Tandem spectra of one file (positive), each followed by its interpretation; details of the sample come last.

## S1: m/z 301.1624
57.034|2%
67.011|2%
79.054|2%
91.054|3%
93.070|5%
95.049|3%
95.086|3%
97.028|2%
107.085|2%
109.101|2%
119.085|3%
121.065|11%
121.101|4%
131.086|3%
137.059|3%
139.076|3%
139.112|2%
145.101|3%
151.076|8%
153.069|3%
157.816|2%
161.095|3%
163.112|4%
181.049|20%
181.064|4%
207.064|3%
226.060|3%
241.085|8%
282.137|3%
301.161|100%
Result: By mass alone: 163.112 C11H15O+, 145.101 C11H13+, 131.086 C10H11+, 121.065 C8H9O+, 119.085 C9H11+, 109.101 C8H13+, 95.086 C7H11+, 95.049 C6H7O+, 93.070 C7H9+, 91.054 C7H7+, 79.054 C6H7+, 57.034 C3H5O+. It comes off at 170 s.

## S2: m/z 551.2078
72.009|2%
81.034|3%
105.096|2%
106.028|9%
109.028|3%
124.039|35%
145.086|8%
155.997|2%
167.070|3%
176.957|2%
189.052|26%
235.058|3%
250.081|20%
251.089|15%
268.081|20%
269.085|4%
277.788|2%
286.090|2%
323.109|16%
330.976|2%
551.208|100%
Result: C25H36NaO12+; most likely C25H36O12 as [M+Na]+. No structure assigned. It comes off at 174 s.
Peak formulas, by exact mass: 81.034 C5H5O+; 109.028 C6H5O2+; 145.086 C7H13O3+; 167.070 C9H11O3+; 189.052 C9H10NaO3+; 235.058 C10H12NaO5+; 250.081 C11H15NaO5+•; 251.089 C11H16NaO5+; 323.109 C14H20NaO7+; 551.208 C25H36NaO12+ precursor
Structure candidates for C25H36O12 [M+Na]+, most likely first: COc1cc(C(O)C(CO)Oc2c(OC)cc(CC(O)CO)cc2OC)cc(OC)c1OC(CO)CO (in silico) (0.13); none of these (0.87)

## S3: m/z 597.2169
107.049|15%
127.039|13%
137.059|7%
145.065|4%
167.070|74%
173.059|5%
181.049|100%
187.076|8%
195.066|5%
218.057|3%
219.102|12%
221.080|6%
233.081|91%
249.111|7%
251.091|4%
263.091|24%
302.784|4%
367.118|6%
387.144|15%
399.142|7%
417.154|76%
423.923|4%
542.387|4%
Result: Tentatively COc1cc(C(=O)C2COC(c3cc(OC)c(OC4OC(CO)C(O)C(O)C4O)c(OC)c3)C2CO)cc(OC)c1O or a related isomer (C28H36O14, [M+H]+). Likely class: Lignan glycosides. It comes off at 180 s.
Peak formulas, by exact mass: 107.049 C7H7O+; 127.039 C6H7O3+; 137.059 C8H9O2+; 145.065 C10H9O+; 167.070 C9H11O3+; 173.059 C11H9O2+; 181.049 C9H9O4+; 187.076 C12H11O2+; 219.102 C13H15O3+; 221.080 C12H13O4+; 233.081 C13H13O4+; 249.111 C14H17O4+; 251.091 C13H15O5+; 263.091 C14H15O5+; 387.144 C21H23O7+; 399.142 C22H23O7+; 417.154 C22H25O8+

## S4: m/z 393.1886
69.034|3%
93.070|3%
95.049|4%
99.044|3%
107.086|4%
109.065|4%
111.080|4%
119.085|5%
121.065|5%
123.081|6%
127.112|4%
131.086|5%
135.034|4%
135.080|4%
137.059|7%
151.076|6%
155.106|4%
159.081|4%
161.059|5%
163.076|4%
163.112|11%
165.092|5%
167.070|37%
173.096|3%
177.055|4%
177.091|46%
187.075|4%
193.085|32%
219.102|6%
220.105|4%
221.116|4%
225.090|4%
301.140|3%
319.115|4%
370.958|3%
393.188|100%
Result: By mass alone: 163.112 C11H15O+, 155.106 C9H15O2+, 151.076 C9H11O2+, 121.065 C8H9O+, 119.085 C9H11+, 111.080 C7H11O+, 109.065 C7H9O+, 99.044 C5H7O2+, 95.049 C6H7O+, 93.070 C7H9+, 69.034 C4H5O+. It comes off at 184 s.

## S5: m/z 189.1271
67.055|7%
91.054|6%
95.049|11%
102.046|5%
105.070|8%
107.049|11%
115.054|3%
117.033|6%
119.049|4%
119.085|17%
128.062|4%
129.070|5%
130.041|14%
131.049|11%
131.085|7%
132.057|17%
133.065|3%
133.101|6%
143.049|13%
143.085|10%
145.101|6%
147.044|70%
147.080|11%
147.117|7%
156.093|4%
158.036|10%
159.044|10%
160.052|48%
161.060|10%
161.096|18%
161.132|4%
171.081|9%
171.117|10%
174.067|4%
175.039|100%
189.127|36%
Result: Ion formula C13H17O+; adduct and structure open. Some main peaks are unassigned, so the spectrum may be mixed. It comes off at 191 s.

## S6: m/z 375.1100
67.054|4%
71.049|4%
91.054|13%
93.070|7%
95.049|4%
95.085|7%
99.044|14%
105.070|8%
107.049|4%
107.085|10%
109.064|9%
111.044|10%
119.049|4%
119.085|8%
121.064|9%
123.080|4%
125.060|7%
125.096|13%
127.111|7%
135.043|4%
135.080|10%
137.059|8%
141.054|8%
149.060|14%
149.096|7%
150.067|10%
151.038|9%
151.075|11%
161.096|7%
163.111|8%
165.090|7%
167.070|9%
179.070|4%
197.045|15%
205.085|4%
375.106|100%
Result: Candidate ion formulas, none certain: C16H23O8S+, score 0.87. The first would be C16H22O8S as [M+H]+. If C16H23O8S+: assigned ions: 205.085 C12H13O3+, 197.045 C9H9O5+, 179.070 C10H11O3+, 167.070 C9H11O3+, 165.090 C10H13O2+, 163.111 C11H15O+, 161.096 C11H13O+, 151.075 C9H11O2+, 151.038 C8H7O3+, 149.096 C10H13O+, 149.060 C9H9O2+, 141.054 C7H9O3+, 137.059 C8H9O2+, 135.043 C8H7O2+, 127.111 C8H15O+, 125.060 C7H9O2+, 121.064 C8H9O+, 119.085 C9H11+, 119.049 C8H7O+, 111.044 C6H7O2+, 109.064 C7H9O+, 107.085 C8H11+, 107.049 C7H7O+, 105.070 C8H9+, 99.044 C5H7O2+, 95.085 C7H11+, 95.049 C6H7O+, 93.070 C7H9+, 91.054 C7H7+, 71.049 C4H7O+, 67.054 C5H7+. It comes off at 212 s.

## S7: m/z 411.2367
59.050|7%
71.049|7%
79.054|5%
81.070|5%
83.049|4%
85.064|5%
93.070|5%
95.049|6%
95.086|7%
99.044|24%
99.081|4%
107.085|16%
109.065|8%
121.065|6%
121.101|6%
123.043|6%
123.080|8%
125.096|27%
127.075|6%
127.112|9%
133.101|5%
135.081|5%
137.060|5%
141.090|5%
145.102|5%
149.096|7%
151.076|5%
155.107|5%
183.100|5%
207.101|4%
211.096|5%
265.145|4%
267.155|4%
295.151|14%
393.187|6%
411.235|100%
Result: Candidate ion formulas, none certain: C22H35O7+, score 0.66. If C22H35O7+: fragments: 211.096 C11H15O4+, 207.101 C12H15O3+, 155.107 C9H15O2+, 151.076 C9H11O2+, 149.096 C10H13O+, 145.102 C11H13+, 141.090 C8H13O2+, 137.060 C8H9O2+, 127.112 C8H15O+, 127.075 C7H11O2+, 123.043 C7H7O2+, 121.065 C8H9O+, 109.065 C7H9O+, 107.085 C8H11+, 99.081 C6H11O+, 99.044 C5H7O2+, 95.086 C7H11+, 95.049 C6H7O+, 93.070 C7H9+, 85.064 C5H9O+, 83.049 C5H7O+, 81.070 C6H9+, 79.054 C6H7+, 71.049 C4H7O+, 59.050 C3H7O+. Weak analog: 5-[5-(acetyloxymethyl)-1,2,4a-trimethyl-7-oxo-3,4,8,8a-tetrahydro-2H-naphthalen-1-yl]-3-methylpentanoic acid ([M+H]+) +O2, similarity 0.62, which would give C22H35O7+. It comes off at 216 s.

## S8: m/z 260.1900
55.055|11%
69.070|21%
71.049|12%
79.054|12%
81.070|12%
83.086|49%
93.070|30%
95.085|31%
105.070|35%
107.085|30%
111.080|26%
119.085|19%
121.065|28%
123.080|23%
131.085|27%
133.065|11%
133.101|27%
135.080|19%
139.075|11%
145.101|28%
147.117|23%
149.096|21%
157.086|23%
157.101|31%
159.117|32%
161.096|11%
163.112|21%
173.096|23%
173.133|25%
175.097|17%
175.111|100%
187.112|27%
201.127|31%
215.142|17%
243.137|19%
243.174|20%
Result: By mass alone: 95.085 C7H11+, 83.086 C6H11+, 81.070 C6H9+, 69.070 C5H9+, 55.055 C4H7+. It comes off at 222 s.

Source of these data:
Species: Homo sapiens
MS platform: Q Exactive
Preparation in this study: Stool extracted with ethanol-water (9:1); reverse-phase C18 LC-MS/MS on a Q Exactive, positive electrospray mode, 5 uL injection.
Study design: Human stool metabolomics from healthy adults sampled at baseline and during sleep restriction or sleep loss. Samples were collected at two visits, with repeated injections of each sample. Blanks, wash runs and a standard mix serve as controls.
Treatment: sleep restriction/sleep loss
Method: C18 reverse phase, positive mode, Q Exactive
Material: stool
Time: visit 2
Extract: ethanol-water (9:1)
Study: ONR Primary - Stool
